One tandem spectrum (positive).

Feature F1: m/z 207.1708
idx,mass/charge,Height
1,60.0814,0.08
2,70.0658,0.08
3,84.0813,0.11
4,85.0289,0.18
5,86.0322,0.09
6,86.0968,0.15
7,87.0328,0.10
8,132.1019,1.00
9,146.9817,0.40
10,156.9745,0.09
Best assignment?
Ion formula probably C9H23N2O3+. It comes off at 22 s.
Peaks:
  132.1019 C6H14NO2+
  86.0968 C5H12N+
  85.0289 C4H5O2+
  84.0813 C5H10N+
  70.0658 C4H8N+
  60.0814 C3H10N+

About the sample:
Organism: Mus musculus
Acquired on: Q Exactive Plus
Treatment: none (uninfected)
Health: uninfected
Intestine segment position: C
Material: large intestine tissue
Time: 10 days of treatment
Data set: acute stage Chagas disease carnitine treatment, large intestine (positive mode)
